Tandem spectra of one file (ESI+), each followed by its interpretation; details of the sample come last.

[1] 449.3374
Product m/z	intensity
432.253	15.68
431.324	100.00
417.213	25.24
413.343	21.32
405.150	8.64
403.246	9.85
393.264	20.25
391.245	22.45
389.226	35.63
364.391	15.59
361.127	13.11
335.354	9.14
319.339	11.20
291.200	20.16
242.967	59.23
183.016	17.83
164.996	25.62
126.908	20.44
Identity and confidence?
Ion formula probably C26H45N2O4+. Observed at 11.2 min.

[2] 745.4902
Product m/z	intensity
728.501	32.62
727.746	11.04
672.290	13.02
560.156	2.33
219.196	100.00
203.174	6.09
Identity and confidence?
Tentatively CC(C)(C)c1cc(O)ccc1Cn1c(=O)n(Cc2cc(C(C)(C)C)c(O)c(C(C)(C)C)c2)c(=O)n(Cc2cc(C(C)(C)C)c(O)c(C(C)(C)C)c2)c1=O or a related isomer (C44H61N3O6, [M+NH4]+). Another ion of the same compound would help confirm this. Observed at 11.0 min.
Fragment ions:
  m/z 219.196 C12H27O3+

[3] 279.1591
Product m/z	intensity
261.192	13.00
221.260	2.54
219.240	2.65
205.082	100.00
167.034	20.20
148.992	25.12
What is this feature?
Likely formula C16H22O4 ([M+H]+, ion C16H23O4+). Some main peaks are unassigned, so the spectrum may be mixed. Observed at 11.3 min.

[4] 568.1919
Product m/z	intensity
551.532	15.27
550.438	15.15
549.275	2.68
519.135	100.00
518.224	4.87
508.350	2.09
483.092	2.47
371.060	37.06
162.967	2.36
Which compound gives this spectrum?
Reads as siloxane background ion. This scan alone may not settle the call. Observed at 11.1 min.

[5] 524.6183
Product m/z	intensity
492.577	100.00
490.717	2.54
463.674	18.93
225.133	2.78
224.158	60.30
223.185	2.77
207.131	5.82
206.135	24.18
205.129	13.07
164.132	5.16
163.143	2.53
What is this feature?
Reads as inorganic or metal-containing ion. Observed at 11.7 min.

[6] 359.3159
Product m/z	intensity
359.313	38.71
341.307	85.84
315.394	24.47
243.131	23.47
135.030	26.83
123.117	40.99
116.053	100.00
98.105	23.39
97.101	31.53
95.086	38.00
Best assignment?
Composition C21H43O4+; not identified further. Observed at 11.6 min.

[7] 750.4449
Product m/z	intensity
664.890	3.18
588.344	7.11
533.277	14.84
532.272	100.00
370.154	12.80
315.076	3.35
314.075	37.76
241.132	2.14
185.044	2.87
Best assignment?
Likely formula C44H61N3O6 ([M+Na]+, ion C44H61N3NaO6+). This scan alone may not settle the call. Observed at 11.0 min.
Fragment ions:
  m/z 314.075 C13H13N3NaO5+
  m/z 532.272 C32H38NO6+
Structure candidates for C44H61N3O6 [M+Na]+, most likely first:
  CC(C)(C)c1cc(Cn2c(=O)n(Cc3cc(C(C)(C)C)c(O)c(C(C)(C)C)c3)c(=O)n(Cc3cc(C(C)(C)C)c(O)c(C(C)(C)C)c3)c2=O)ccc1O 17%
  other 83%

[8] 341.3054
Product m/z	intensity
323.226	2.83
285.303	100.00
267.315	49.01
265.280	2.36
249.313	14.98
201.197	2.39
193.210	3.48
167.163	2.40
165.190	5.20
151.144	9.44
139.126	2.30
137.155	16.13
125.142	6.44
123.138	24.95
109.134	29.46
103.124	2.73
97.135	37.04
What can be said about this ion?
Ion formula probably C21H41O3+. This scan alone may not settle the call. Observed at 11.6 min.

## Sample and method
Instrument: LTQ Velos ETD
Run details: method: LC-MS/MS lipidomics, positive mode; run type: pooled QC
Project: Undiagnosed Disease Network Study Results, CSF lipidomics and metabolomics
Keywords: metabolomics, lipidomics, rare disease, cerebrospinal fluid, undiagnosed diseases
